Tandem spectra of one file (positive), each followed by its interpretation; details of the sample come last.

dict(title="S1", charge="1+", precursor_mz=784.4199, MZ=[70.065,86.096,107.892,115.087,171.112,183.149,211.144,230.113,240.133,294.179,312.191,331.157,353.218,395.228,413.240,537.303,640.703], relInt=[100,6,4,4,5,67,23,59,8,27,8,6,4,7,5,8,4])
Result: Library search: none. No confident formula. Fragments with one fitting formula: 86.096 C5H12N+, 70.065 C4H8N+. It comes off at 2.2 min.

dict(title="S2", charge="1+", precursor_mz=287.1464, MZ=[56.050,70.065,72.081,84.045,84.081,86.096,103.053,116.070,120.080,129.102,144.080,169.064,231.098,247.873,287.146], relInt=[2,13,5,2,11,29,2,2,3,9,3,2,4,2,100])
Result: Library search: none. No confident formula. Fragments with one fitting formula: 144.080 C10H10N+, 129.102 C6H13N2O+, 120.080 C8H10N+, 116.070 C5H10NO2+, 103.053 C8H7+, 86.096 C5H12N+, 84.081 C5H10N+, 84.045 C4H6NO+, 72.081 C4H10N+, 70.065 C4H8N+, 56.050 C3H6N+. It comes off at 2.2 min.

dict(title="S3", charge="1+", precursor_mz=472.2775, MZ=[61.074,70.065,72.081,80.029,84.044,84.081,86.097,96.909,102.055,110.071,127.086,129.102,155.081,183.149,200.140,211.144,244.130,254.150,268.166,321.724,339.239,359.193,367.232,469.704,472.274], relInt=[4,100,26,5,12,9,48,4,8,6,6,28,64,12,7,7,5,33,8,7,19,27,6,7,21], assignment=["","C4H8N+","C4H10N+","","C4H6NO+","C5H10N+","C5H12N+","","C4H8NO2+","C5H8N3+","C6H11N2O+","C6H13N2O+","C7H11N2O2+","C10H19N2O+","C9H18N3O2+","C11H19N2O2+","","C12H20N3O3+","C13H22N3O3+","","","C15H27N4O6+ (C6H11NO lost)","","","C21H38N5O7+ precursor"])
Result: Tentative composition C21H38N5O7+. The call may need more than this one scan. It comes off at 2.3 min.

dict(title="S4", charge="1+", precursor_mz=847.4407, MZ=[70.065,72.081,84.044,115.086,120.065,126.055,138.055,167.081,168.066,184.108,186.076,186.124,187.144,195.076,204.086,212.103,213.106,214.118,266.150,283.175,311.171,413.202,415.183,430.228,431.231,514.250,525.301,633.307], relInt=[100,4,5,5,4,49,10,13,7,9,4,9,25,13,27,88,4,12,36,4,40,18,16,35,5,10,4,21], assignment=["C4H8N+","C4H10N+","C4H6NO+","C5H11N2O+","C4H10NO3+","C6H8NO2+","C7H8NO2+","C8H11N2O2+","C8H10NO3+","C8H14N3O2+","","C8H16N3O2+","C9H19N2O2+","C9H11N2O3+","C8H14NO5+","C9H14N3O3+","","C9H16N3O3+","C13H20N3O3+","","","","","","","","",""])
Result: Likely formula C36H62N8O15 ([M+H]+, ion C36H63N8O15+). It comes off at 2.5 min.

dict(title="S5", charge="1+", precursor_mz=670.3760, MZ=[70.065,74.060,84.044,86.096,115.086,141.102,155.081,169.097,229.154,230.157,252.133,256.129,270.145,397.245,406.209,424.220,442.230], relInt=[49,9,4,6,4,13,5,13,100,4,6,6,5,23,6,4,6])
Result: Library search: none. No confident formula. Fragments with one fitting formula: 169.097 C8H13N2O2+, 141.102 C7H13N2O+, 86.096 C5H12N+, 74.060 C3H8NO+, 70.065 C4H8N+. It comes off at 2.6 min.

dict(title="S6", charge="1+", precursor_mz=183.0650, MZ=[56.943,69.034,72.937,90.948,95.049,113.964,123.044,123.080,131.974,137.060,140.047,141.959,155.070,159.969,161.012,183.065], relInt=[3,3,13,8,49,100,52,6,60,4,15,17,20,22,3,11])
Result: Likely formula C9H10O4 ([M+H]+, ion C9H11O4+). Some main peaks are unassigned, so the spectrum may be mixed. It comes off at 2.6 min.

dict(title="S7", charge="1+", precursor_mz=255.0793, MZ=[55.935,72.937,90.947,91.054,92.016,118.065,120.081,123.026,133.088,135.026,148.076,150.037,151.021,151.040,152.053,166.068,176.938,177.048,185.997,192.048,196.043,209.074,213.922,215.036,232.928,233.047,255.079], relInt=[3,14,9,15,4,99,4,8,5,4,16,100,13,4,56,4,5,7,4,22,49,26,9,73,9,37,97], assignment=["","","","C7H7+ (C4H8N2O3S lost)","","C8H8N+ (C3H7NO3S lost)","","C7H7S+ (C4H8N2O3 lost)","","C8H7S+ (C3H8N2O3 lost)","C9H10NO+ (C2H5NO2S lost)","C8H8NS+ (C3H7NO3 lost)","C8H7OS+ (C3H8N2O2 lost)","","C8H10NS+ (C3H5NO3 lost)","C9H12NS+ (C2H3NO3 lost)","","C9H9N2S+ (C2H6O3 lost)","","C10H10NOS+ (CH5NO2 lost)","C9H10NO2S+ (C2H5NO lost)","C10H13N2OS+ (CH2O2 lost)","","","","","C11H15N2O3S+ precursor"])
Result: Likely formula C11H14N2O3S ([M+H]+, ion C11H15N2O3S+). It comes off at 2.7 min.

dict(title="S8", charge="1+", precursor_mz=408.2127, MZ=[68.952,70.065,72.081,84.044,84.081,86.096,87.100,102.055,110.071,120.081,121.061,129.066,132.102,133.086,136.075,166.086,166.951,170.118,179.069,197.128,215.139,231.114,243.133,292.788], relInt=[4,34,34,22,12,100,5,22,10,77,4,10,23,5,4,54,5,5,5,38,82,6,7,5], assignment=["","C4H8N+","C4H10N+","C4H6NO+","C5H10N+","C5H12N+","","C4H8NO2+","C5H8N3+","C8H10N+","C3H9N2O3+","C5H9N2O2+","C6H14NO2+","C6H13O3+","C8H10NO+","C9H12NO2+","","C9H16NO2+","","C10H17N2O2+","C10H19N2O3+ (C10H11NO3 lost)","","",""])
Result: [M+H]+ of C20H29N3O6; a weak lead is Glu-Ile-Phe, CCC(C)C(NC(=O)C(N)CCC(=O)O)C(=O)NC(Cc1ccccc1)C(=O)O or something close to it. It comes off at 2.8 min.
Chance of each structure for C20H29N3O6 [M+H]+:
0.30 Glu-Leu-Phe, CC(C)CC(NC(=O)C(N)CCC(=O)O)C(=O)NC(Cc1ccccc1)C(=O)O
0.28 Glu-Ile-Phe, CCC(C)C(NC(=O)C(N)CCC(=O)O)C(=O)NC(Cc1ccccc1)C(=O)O
0.42 not listed

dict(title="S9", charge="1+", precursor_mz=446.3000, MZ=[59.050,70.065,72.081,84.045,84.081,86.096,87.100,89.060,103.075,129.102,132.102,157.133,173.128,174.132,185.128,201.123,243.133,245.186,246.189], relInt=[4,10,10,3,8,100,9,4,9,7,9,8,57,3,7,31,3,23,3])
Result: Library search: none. Tentative formulas, best first: C25H40N3O4+ (score 0.19, explains 90%). Fragments with one fitting formula: 173.128 C8H17N2O2+, 157.133 C8H17N2O+, 132.102 C6H14NO2+, 103.075 C5H11O2+, 86.096 C5H12N+, 84.081 C5H10N+, 72.081 C4H10N+, 70.065 C4H8N+. It comes off at 3.0 min.

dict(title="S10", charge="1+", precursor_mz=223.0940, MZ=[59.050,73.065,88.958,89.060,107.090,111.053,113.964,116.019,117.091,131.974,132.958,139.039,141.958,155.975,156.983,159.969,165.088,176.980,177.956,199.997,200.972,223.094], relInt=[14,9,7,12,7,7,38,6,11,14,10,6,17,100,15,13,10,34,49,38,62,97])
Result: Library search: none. No confident formula. Fragments with one fitting formula: 117.091 C6H13O2+, 89.060 C4H9O2+, 73.065 C4H9O+, 59.050 C3H7O+. It comes off at 3.0 min.

dict(title="S11", charge="1+", precursor_mz=742.4330, MZ=[70.065,87.044,89.060,90.063,131.070,133.086,134.089,177.112,178.116,183.149,211.145,310.211], relInt=[13,16,100,14,5,57,13,14,5,8,11,7], assignment=["C4H8N+","C4H7O2+","C4H9O2+","","C6H11O3+","C6H13O3+","","C8H17O4+","","C10H19N2O+","C11H19N2O2+",""])
Result: The ion is C34H60N7O11+. Class: Carboxylic acids and derivatives. This scan alone may not settle the call. It comes off at 3.3 min.

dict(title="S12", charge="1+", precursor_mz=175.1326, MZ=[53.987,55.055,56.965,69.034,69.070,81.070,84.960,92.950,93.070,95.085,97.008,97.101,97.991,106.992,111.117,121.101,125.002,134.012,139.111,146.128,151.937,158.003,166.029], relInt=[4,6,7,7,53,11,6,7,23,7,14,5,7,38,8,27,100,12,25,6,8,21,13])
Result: Likely formula C9H18O3 ([M+H]+, ion C9H19O3+). Some main peaks are unassigned, so the spectrum may be mixed. It comes off at 3.3 min.

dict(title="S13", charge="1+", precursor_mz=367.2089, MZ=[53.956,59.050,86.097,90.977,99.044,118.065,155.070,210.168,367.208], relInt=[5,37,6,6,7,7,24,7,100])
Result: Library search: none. No confident formula. Fragments with one fitting formula: 155.070 C8H11O3+, 118.065 C8H8N+, 86.097 C5H12N+, 59.050 C3H7O+. It comes off at 3.9 min.

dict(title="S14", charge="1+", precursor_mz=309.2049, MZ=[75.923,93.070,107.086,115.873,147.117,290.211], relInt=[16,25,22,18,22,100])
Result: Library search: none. No confident formula. Fragments with one fitting formula: 147.117 C11H15+, 107.086 C8H11+, 93.070 C7H9+. It comes off at 3.9 min.

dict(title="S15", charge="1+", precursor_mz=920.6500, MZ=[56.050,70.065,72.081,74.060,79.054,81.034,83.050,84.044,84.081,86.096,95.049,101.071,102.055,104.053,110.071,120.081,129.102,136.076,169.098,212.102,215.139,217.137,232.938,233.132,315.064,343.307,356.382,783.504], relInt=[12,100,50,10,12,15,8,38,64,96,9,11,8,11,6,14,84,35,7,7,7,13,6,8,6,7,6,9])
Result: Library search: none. No confident formula. Fragments with one fitting formula: 136.076 C8H10NO+, 129.102 C6H13N2O+, 120.081 C8H10N+, 110.071 C5H8N3+, 102.055 C4H8NO2+, 101.071 C4H9N2O+, 95.049 C6H7O+, 86.096 C5H12N+, 84.081 C5H10N+, 84.044 C4H6NO+, 83.050 C5H7O+, 81.034 C5H5O+, 79.054 C6H7+, 74.060 C3H8NO+, 72.081 C4H10N+, 70.065 C4H8N+, 56.050 C3H6N+. It comes off at 4.1 min.

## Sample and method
Source: Homo sapiens
Instrument: Q Exactive
Study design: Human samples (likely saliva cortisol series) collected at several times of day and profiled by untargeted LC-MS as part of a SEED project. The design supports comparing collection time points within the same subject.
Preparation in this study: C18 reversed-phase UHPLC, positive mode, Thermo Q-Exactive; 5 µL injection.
Sample metadata: time: 16:00; method: C18 reversed-phase, positive mode, Q Exactive
Dataset: SEED - - part 1 Jan 2018
MassIVE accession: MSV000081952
